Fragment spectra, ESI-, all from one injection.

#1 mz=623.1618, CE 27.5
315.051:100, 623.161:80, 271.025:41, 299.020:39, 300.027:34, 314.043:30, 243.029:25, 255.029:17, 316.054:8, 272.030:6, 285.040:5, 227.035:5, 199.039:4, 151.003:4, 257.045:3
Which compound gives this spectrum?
Composition C28H31O16-; not identified further.

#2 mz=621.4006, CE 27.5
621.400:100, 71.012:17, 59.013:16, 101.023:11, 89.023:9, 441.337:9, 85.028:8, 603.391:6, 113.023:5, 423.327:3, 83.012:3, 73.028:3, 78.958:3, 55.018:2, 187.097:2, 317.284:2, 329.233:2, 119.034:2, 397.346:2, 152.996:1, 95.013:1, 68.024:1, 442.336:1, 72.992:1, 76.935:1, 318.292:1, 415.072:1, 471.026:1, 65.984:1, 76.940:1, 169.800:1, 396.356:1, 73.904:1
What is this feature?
Losses from the precursor: H2O to 603.391, C6H12O6 to 441.337.

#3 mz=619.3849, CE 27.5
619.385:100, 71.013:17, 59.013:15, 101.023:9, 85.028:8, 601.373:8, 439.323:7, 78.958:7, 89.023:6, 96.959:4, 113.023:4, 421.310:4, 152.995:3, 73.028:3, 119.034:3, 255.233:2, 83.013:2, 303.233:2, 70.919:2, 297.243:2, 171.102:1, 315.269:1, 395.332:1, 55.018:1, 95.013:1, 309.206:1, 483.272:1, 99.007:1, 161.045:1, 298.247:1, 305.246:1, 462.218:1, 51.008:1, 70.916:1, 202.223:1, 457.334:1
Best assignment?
C35H55O9-; most likely C35H56O9 as [M-H]-. No structure assigned.

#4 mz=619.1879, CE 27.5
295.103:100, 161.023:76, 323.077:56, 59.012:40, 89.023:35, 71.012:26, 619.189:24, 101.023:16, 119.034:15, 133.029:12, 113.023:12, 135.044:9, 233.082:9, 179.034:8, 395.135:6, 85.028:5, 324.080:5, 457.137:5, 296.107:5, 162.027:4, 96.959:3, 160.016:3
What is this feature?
Ion formula probably C33H33Cl2N4O4-. Estimated probability 0.57.
Assigned peaks: 619.189 C33H33Cl2N4O4- (precursor); 395.135 C25H25Cl2-; 295.103 C17H21Cl2-; 179.034 C4H8ClN4O2-; 161.023 C4H6ClN4O-; 113.023 C3H3N3O2-•

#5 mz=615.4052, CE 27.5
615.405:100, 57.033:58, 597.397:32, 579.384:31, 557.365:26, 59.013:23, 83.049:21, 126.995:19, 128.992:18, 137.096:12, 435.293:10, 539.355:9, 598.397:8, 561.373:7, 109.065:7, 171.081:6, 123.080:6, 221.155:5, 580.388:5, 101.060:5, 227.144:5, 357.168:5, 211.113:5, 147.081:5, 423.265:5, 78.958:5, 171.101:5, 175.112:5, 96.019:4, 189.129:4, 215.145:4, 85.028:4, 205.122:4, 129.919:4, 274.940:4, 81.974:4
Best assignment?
Losses from the precursor: H2O to 597.397.

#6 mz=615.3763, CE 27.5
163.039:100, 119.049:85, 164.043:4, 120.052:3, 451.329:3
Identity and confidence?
Ranked ion formulas (unconfirmed): C33H51N4O7- (87% of fragment height).

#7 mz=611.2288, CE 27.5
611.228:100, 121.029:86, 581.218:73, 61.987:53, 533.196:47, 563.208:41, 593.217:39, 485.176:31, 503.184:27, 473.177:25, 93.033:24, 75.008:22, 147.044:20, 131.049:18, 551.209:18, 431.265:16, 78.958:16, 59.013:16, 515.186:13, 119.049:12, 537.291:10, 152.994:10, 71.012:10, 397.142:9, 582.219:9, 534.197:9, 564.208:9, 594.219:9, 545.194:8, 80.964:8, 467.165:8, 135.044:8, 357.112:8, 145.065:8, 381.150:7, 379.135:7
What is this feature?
Losses from the precursor: C2H4O2 to 551.209.

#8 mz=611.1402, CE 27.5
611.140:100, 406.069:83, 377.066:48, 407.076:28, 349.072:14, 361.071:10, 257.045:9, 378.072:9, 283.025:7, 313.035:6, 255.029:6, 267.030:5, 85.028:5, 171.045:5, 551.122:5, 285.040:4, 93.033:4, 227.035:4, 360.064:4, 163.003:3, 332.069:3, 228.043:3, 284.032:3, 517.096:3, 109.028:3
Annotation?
C30H27O14-; most likely C30H28O14 as [M-H]-. No structure assigned.

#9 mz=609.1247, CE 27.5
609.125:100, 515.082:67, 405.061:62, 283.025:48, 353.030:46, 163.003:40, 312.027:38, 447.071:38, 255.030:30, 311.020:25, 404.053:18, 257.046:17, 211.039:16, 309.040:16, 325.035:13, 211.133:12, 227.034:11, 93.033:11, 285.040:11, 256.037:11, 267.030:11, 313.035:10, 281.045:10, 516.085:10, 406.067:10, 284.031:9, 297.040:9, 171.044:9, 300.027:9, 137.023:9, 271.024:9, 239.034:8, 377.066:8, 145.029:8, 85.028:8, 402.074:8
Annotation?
C30H25O14-; most likely C30H26O14 as [M-H]-. No structure assigned.

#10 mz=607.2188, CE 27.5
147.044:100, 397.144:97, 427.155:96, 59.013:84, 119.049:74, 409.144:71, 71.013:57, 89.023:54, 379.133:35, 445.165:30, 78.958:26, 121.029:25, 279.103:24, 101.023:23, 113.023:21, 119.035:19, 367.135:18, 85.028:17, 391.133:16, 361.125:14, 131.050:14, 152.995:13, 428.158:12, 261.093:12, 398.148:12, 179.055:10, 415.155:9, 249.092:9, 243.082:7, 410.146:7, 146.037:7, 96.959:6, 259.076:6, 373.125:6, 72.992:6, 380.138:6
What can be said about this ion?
Ranked ion formulas (unconfirmed): C34H31N4O7- (96% of fragment height).

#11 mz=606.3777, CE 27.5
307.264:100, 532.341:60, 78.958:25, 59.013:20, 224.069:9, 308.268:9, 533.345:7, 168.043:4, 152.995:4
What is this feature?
A weak lead: LPC 20:2, C28H54NO7P, [M+CH3COO]-. Estimated probability 0.66.
Assigned peaks: 532.341 C27H51NO7P- (C3H6O2 lost); 307.264 C20H35O2-

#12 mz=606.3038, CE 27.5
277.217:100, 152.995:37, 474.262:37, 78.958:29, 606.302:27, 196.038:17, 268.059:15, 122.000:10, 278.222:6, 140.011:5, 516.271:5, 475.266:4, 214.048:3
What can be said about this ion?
A weak lead: LPS 20:3, C26H46NO9P, [M+CH3COO]-. Estimated probability 0.51.
Assigned peaks: 606.302 C28H49NO11P- (precursor); 277.217 C18H29O2-; 268.059 C8H15NO7P-; 196.038 C5H11NO5P-

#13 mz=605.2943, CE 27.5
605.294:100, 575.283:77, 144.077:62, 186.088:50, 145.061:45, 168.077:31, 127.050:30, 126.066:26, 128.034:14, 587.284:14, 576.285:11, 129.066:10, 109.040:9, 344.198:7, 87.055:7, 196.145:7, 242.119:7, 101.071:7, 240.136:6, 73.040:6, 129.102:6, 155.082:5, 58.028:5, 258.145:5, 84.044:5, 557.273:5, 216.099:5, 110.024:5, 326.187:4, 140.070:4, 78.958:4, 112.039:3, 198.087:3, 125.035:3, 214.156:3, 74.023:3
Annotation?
Losses from the precursor: H2O to 587.284.

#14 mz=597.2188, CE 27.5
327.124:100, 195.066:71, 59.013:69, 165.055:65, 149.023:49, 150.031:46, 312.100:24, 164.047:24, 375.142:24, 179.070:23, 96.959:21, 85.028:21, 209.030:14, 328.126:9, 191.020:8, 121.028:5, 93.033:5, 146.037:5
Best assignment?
Small ions: 164.047 C7H6N3O2-, 150.031 C6H4N3O2-.

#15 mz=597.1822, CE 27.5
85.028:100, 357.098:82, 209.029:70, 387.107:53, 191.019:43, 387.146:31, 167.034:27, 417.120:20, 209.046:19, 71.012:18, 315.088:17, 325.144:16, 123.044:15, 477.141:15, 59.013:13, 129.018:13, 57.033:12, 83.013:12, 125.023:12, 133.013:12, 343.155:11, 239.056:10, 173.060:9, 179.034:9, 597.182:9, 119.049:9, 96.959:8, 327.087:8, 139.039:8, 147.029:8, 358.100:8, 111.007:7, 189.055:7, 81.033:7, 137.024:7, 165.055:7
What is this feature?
Composition C27H33O15-; not identified further.

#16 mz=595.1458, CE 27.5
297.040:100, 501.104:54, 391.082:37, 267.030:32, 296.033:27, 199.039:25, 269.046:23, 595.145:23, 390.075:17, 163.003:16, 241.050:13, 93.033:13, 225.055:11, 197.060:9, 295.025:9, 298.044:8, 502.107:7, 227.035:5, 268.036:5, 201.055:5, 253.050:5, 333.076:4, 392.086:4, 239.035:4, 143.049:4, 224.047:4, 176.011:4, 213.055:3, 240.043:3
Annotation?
C30H27O13-; most likely C30H28O13 as [M-H]-. No structure assigned. Estimated probability 0.75.
Assigned peaks: 595.145 C30H27O13- (precursor); 501.104 C24H21O12- (C6H6O lost); 391.082 C22H15O7-; 390.075 C22H14O7-•; 269.046 C15H9O5-; 253.050 C15H9O4-

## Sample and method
Organism listed for the study: Cucurbita moschata
MS platform: Q Exactive
Study: Reference metabolome of Cucurbita moschata, several tissues, redundant spectra removed
